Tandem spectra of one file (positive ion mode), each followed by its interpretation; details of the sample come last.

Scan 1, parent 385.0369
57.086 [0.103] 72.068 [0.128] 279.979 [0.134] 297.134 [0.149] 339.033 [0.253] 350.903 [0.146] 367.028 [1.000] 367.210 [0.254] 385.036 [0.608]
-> Mass differences fit H2O to 367.028, CH2O2 to 339.033. Formula candidates: C11H17N2O9S2+ 0.10. Eluted at 3.4 min.

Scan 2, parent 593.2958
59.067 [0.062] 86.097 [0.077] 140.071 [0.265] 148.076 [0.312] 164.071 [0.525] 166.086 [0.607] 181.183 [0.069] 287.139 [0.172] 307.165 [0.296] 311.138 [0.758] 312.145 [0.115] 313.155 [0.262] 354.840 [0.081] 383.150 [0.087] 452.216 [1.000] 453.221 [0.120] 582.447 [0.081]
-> Likely formula C32H40N4O7 ([M+H]+, ion C32H41N4O7+). Likely class: Tetrapyrroles and derivatives. (p = 0.87). Eluted at 3.1 min.
Peak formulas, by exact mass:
  m/z 383.150 C22H23O6+
  m/z 313.155 C18H21N2O3+
  m/z 312.145 C15H22NO6+
  m/z 311.138 C18H19N2O3+
  m/z 307.165 C16H23N2O4+
  m/z 287.139 C16H19N2O3+
  m/z 166.086 C9H12NO2+
  m/z 164.071 C9H10NO2+
  m/z 148.076 C9H10NO+
  m/z 140.071 C7H10NO2+
  m/z 86.097 C5H12N+

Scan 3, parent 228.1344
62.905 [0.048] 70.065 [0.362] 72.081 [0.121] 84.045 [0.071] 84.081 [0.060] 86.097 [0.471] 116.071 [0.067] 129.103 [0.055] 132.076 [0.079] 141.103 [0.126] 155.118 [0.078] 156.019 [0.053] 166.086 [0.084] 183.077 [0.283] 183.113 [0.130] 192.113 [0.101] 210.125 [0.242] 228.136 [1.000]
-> Mass differences fit H2O to 210.125, 2 H2O to 192.113, CH3NO to 183.113, C2H7N to 183.077. Formula candidates: C10H18N3O3+ 0.84. If right, neutral C10H17N3O3, [M+H]+. Assuming C10H18N3O3+: fragments: 210.125 C10H16N3O2+, 192.113 C10H14N3O+, 183.113 C9H15N2O2+, 183.077 C8H11N2O3+, 166.086 C9H12NO2+, 155.118 C8H15N2O+, 141.103 C7H13N2O+, 132.076 C4H10N3O2+, 129.103 C6H13N2O+, 116.071 C5H10NO2+, 86.097 C5H12N+, 84.081 C5H10N+, 84.045 C4H6NO+, 72.081 C4H10N+, 70.065 C4H8N+. Eluted at 0.5 min.

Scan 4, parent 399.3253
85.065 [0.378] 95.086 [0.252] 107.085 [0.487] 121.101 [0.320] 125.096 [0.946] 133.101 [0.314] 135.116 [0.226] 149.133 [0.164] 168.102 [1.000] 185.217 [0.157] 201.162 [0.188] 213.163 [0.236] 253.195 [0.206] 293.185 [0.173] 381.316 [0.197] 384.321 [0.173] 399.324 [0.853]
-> Composition C27H43O2+; not identified further. Likely class: Steroids and steroid derivatives. (p = 0.91). Eluted at 4.3 min.
Chance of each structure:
  0.21 Secalciferol, C=C1CCC(O)CC1=CC=C1CCCC2(C)C1CCC2C(C)CCC(O)C(C)(C)O as [M+H-H2O]+
  0.09 24-keto-25dehydrocholesterol, C=C(C)C(=O)CCC(C)C1CCC2C3CC=C4CC(O)CCC4(C)C3CCC12C as [M+H]+
  0.08 CC(=O)CCCC=C(C)C1CCC2C3CC=C4CC(O)CCC4(C)C3CCC12C as [M+H]+
  0.05 CC(C)C(=O)C=CC(C)C1CCC2C3CC=C4CC(O)CCC4(C)C3CCC12C as [M+H]+
  0.05 CC(C=O)=CCCC(C)C1CCC2C3CC=C4CC(O)CCC4(C)C3CCC12C as [M+H]+
  0.52 other
Peak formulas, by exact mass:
  m/z 399.324 C27H43O2+ (precursor)
  m/z 381.316 C27H41O+ (loss of H2O)
  m/z 253.195 C19H25+
  m/z 213.163 C16H21+
  m/z 149.133 C11H17+
  m/z 135.116 C10H15+
  m/z 133.101 C10H13+
  m/z 125.096 C8H13O+
  m/z 121.101 C9H13+
  m/z 107.085 C8H11+
  m/z 95.086 C7H11+
  m/z 85.065 C5H9O+

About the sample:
Species: Rattus
Acquired on: Q Exactive
Preparation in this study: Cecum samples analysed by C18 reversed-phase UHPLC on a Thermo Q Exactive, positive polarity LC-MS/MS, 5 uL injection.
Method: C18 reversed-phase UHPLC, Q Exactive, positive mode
Material: cecum
Data set: SEED - Rat Cecum
